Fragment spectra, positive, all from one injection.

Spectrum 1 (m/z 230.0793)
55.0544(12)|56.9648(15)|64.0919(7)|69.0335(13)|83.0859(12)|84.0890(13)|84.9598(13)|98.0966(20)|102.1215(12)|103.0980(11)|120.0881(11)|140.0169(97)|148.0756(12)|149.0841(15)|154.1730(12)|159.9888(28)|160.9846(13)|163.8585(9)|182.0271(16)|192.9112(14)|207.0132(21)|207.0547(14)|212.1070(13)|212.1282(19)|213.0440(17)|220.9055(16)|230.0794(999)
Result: Ion formula C11H13NNaO3+; adduct and structure open. This ion alone may not settle the call. Energy setting: 25.

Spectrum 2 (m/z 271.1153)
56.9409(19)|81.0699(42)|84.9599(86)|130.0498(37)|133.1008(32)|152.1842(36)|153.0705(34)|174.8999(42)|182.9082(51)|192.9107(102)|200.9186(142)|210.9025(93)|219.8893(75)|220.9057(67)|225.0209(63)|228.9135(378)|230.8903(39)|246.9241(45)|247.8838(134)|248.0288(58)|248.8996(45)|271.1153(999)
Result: Small ions: 153.0705 C12H9+, 81.0699 C6H9+. Energy setting: 25.

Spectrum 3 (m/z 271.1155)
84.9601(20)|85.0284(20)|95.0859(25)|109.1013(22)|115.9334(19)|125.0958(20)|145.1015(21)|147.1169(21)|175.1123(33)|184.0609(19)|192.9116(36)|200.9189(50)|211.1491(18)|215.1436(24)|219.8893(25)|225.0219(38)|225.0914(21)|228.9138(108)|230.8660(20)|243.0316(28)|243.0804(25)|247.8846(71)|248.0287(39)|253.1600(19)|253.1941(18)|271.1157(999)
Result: Small ions: 147.1169 C11H15+, 145.1015 C11H13+, 109.1013 C8H13+, 95.0859 C7H11+, 85.0284 C4H5O2+. Energy setting: 25.

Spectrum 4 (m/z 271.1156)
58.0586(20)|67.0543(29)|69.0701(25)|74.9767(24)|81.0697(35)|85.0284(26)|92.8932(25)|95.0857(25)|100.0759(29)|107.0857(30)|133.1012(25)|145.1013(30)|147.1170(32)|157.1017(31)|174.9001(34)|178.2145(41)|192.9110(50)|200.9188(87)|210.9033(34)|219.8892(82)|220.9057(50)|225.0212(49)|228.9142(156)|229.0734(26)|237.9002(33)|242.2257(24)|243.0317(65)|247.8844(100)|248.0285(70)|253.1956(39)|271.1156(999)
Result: Small ions: 157.1017 C12H13+, 147.1170 C11H15+, 145.1013 C11H13+, 133.1012 C10H13+, 107.0857 C8H11+, 100.0759 C5H10NO+, 95.0857 C7H11+, 85.0284 C4H5O2+, 81.0697 C6H9+, 69.0701 C5H9+, 67.0543 C5H7+. Energy setting: 25.

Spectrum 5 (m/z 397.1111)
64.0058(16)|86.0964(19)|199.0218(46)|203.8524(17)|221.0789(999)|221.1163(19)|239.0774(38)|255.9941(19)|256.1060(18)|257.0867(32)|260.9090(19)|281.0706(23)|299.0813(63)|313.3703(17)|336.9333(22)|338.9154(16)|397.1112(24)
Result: Likely formula C16H22O10 ([M+Na]+, ion C16H22NaO10+). A better scan would help confirm this. (p = 0.70). Energy setting: 25.
Assigned peaks: 199.0218 C6H8NaO6+ (loss of C10H14O4) | 221.0789 C10H14NaO4+ (loss of C6H8O6) | 397.1112 precursor

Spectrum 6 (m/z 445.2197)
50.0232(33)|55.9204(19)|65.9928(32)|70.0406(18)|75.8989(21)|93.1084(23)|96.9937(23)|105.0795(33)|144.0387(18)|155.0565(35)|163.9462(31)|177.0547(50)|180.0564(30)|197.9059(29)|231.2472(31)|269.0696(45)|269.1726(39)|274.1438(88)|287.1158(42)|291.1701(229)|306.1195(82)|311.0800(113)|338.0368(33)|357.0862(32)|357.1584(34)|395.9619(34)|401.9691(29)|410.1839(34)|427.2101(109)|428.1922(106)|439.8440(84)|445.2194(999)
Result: Best ion formula, uncertain: C21H29N6O5+. (p = 0.57). Energy setting: 25.
Assigned peaks: 155.0565 C5H7N4O2+ | 177.0547 C10H9O3+ | 180.0564 C11H6N3+ | 269.0696 C15H11NO4+• | 269.1726 C11H21N6O2+ (loss of C10H8O3) | 274.1438 C16H20NO3+ (loss of C5H9N5O2) | 287.1158 C16H17NO4+• | 291.1701 C16H23N2O3+ (loss of C5H6N4O2) | 306.1195 C13H16N5O4+ (loss of C8H13NO) | 311.0800 C17H13NO5+• | 410.1839 C21H24N5O4+ (loss of H2O + NH3) | 427.2101 C21H27N6O4+ (loss of H2O) | 445.2194 precursor

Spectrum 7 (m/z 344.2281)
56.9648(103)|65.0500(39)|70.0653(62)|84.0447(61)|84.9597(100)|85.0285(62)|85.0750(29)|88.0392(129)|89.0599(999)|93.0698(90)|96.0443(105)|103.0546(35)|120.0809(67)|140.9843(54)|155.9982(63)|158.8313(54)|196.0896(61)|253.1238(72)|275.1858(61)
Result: Tentatively heptaethylene glycol, OCCOCCOCCOCCOCCOCCOCCO (C14H30O8, [M+NH4]+). (p = 0.54). Energy setting: 60.
Assigned peaks: 85.0285 C4H5O2+ | 89.0599 C4H9O2+ | 93.0698 C7H9+
Possible structures for C14H30O8 [M+NH4]+ (probability): heptaethylene glycol, OCCOCCOCCOCCOCCOCCOCCO, p=0.54 | other, p=0.46

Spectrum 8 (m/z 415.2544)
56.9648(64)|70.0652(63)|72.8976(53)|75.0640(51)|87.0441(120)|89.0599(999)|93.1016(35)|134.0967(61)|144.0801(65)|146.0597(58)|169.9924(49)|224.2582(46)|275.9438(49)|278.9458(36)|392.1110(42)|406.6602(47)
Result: [M+H]+ of C18H38O10, probably Nonaethylene glycol, OCCOCCOCCOCCOCCOCCOCCOCCOCCO. (p = 0.83). Energy setting: 60.
Assigned peaks: 87.0441 C4H7O2+ | 89.0599 C4H9O2+ (*CCOCCO)
Possible structures for C18H38O10 [M+H]+ (probability): Nonaethylene glycol, OCCOCCOCCOCCOCCOCCOCCOCCOCCO, p=0.83 | other, p=0.17

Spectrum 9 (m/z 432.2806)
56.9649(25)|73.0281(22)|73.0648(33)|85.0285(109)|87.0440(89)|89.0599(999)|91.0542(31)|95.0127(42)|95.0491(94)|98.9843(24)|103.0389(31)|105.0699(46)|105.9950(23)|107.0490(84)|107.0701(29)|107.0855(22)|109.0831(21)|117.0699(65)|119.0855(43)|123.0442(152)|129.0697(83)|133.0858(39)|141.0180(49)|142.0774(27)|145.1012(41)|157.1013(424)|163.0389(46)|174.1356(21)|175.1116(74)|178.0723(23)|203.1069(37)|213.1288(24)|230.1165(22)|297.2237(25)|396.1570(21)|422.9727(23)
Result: [M+NH4]+ of C18H38O10, probably Nonaethylene glycol, OCCOCCOCCOCCOCCOCCOCCOCCOCCO. Likely class: Organooxygen compounds. A better scan would help confirm this. (p = 0.86). Energy setting: 60.
Assigned peaks: 85.0285 C4H5O2+ | 87.0440 C4H7O2+ | 89.0599 C4H9O2+ (*CCOCCO) | 95.0127 C5H3O2+ | 95.0491 C6H7O+ | 105.0699 C8H9+ | 107.0490 C7H7O+ | 117.0699 C9H9+ | 119.0855 C9H11+ | 123.0442 C7H7O2+ | 129.0697 C10H9+ | 141.0180 C6H5O4+ | 145.1012 C11H13+ | 157.1013 C12H13+ | 163.0389 C9H7O3+ | 175.1116 C12H15O+
Possible structures for C18H38O10 [M+NH4]+ (probability): Nonaethylene glycol, OCCOCCOCCOCCOCCOCCOCCOCCOCCO, p=0.86 | other, p=0.14

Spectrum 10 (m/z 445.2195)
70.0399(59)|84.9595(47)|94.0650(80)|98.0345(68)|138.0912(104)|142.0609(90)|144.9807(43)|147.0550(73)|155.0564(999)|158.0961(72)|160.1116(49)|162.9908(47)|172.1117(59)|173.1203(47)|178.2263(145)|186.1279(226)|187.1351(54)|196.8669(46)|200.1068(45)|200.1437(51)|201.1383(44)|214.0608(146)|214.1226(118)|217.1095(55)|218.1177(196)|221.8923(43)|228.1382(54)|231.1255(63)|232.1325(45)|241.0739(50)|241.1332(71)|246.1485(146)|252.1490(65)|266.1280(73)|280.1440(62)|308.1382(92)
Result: Likely formula C21H28N6O5 ([M+H]+, ion C21H29N6O5+). A better scan would help confirm this. (p = 0.79). Energy setting: 60.
Assigned peaks: 94.0650 C6H8N+ | 98.0345 C3H4N3O+ | 138.0912 C8H12NO+ | 142.0609 C5H8N3O2+ | 147.0550 C8H7N2O+ | 155.0564 C5H7N4O2+ | 158.0961 C11H12N+ | 160.1116 C11H14N+ | 172.1117 C12H14N+ | 186.1279 C13H16N+ | 200.1068 C13H14NO+ | 200.1437 C14H18N+ | 201.1383 C13H17N2+ | 214.0608 C11H8N3O2+ | 214.1226 C14H16NO+ | 217.1095 C11H13N4O+ | 218.1177 C13H16NO2+ | 228.1382 C15H18NO+ | 241.1332 C15H17N2O+ | 246.1485 C15H20NO2+ (loss of C6H9N5O3) | 252.1490 C16H18N3+ (loss of C5H11N3O5) | 280.1440 C17H18N3O+ (loss of C4H11N3O4)

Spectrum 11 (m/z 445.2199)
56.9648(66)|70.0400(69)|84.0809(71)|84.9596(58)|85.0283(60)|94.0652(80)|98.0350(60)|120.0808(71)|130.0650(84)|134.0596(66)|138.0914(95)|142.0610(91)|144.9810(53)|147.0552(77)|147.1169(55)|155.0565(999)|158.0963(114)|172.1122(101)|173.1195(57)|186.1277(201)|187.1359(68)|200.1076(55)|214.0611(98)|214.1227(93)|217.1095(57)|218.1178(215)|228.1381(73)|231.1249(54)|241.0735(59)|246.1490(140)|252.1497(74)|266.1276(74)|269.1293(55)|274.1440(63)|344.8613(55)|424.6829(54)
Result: Likely formula C21H28N6O5 ([M+H]+, ion C21H29N6O5+). A better scan would help confirm this. (p = 0.79). Energy setting: 60.
Assigned peaks: 84.0809 C5H10N+ | 85.0283 C4H5O2+ | 94.0652 C6H8N+ | 98.0350 C3H4N3O+ | 120.0808 C8H10N+ | 130.0650 C9H8N+ | 134.0596 C8H8NO+ | 138.0914 C8H12NO+ | 142.0610 C5H8N3O2+ | 147.0552 C8H7N2O+ | 147.1169 C11H15+ | 155.0565 C5H7N4O2+ | 158.0963 C11H12N+ | 172.1122 C12H14N+ | 186.1277 C13H16N+ | 200.1076 C13H14NO+ | 214.0611 C11H8N3O2+ | 214.1227 C14H16NO+ | 217.1095 C11H13N4O+ | 218.1178 C13H16NO2+ | 228.1381 C15H18NO+ | 231.1249 C12H15N4O+ | 246.1490 C15H20NO2+ (loss of C6H9N5O3) | 252.1497 C16H18N3+ (loss of C5H11N3O5) | 269.1293 C16H17N2O2+ (loss of C5H12N4O3) | 274.1440 C16H20NO3+ (loss of C5H9N5O2)

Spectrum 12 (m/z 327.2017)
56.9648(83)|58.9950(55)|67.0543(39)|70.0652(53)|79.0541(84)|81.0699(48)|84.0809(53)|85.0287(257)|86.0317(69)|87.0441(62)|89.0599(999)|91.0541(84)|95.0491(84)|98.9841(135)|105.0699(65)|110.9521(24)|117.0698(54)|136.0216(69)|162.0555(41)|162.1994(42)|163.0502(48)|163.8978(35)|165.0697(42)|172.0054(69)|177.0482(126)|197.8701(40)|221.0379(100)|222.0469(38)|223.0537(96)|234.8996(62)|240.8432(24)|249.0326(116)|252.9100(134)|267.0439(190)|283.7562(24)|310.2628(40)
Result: Tentatively heptaethylene glycol, OCCOCCOCCOCCOCCOCCOCCO (C14H30O8, [M+H]+). (p = 0.62). Energy setting: 50.
Assigned peaks: 79.0541 C6H7+ | 81.0699 C6H9+ | 85.0287 C4H5O2+ | 87.0441 C4H7O2+ | 89.0599 C4H9O2+ | 91.0541 C7H7+ | 95.0491 C6H7O+ | 105.0699 C8H9+ | 117.0698 C9H9+
Possible structures for C14H30O8 [M+H]+ (probability): heptaethylene glycol, OCCOCCOCCOCCOCCOCCOCCO, p=0.62 | other, p=0.38

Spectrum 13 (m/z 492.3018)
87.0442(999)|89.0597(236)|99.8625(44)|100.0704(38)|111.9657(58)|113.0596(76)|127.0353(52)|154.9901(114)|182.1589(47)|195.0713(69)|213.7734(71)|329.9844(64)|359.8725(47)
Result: Tentatively OCCOCCOCCOCCOCCOOCCOCCOCCOCCOCCO or a related isomer (C20H42O12, [M+NH4]+). Likely class: Organooxygen compounds. A better scan would help confirm this. (p = 0.52). Energy setting: 60.
Assigned peaks: 87.0442 C4H7O2+ | 89.0597 C4H9O2+ | 113.0596 C6H9O2+
Possible structures for C20H42O12 [M+NH4]+ (probability): OCCOCCOCCOCCOCCOOCCOCCOCCOCCOCCO, p=0.16 | other, p=0.84

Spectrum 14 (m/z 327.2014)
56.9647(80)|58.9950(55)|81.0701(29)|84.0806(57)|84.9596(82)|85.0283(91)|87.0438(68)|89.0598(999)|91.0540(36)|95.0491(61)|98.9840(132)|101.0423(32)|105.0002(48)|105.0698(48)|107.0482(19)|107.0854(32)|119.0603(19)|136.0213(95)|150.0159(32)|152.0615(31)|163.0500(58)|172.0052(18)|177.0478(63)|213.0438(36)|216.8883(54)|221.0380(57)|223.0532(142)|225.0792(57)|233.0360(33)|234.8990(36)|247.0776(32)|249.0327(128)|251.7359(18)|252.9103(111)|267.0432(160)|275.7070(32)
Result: Tentatively heptaethylene glycol, OCCOCCOCCOCCOCCOCCOCCO (C14H30O8, [M+H]+). Likely class: Organooxygen compounds. (p = 0.62). Energy setting: 50.
Assigned peaks: 85.0283 C4H5O2+ | 87.0438 C4H7O2+ | 89.0598 C4H9O2+ | 95.0491 C6H7O+ | 105.0698 C8H9+
Possible structures for C14H30O8 [M+H]+ (probability): heptaethylene glycol, OCCOCCOCCOCCOCCOCCOCCO, p=0.62 | CCOC(O)COCCOCCOCCOCCOCCO, p=0.03 | other, p=0.35

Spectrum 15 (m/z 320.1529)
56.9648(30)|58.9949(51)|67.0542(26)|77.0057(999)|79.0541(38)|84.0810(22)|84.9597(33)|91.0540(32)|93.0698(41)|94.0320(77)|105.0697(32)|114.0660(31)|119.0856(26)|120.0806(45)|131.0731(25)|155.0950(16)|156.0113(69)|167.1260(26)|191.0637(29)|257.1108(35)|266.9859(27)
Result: Tentative formulas, best first: C14H26NO5S+ (score 0.37, explains 73%). Energy setting: 50.

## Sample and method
Species named by the depositors: Homo sapiens
Project: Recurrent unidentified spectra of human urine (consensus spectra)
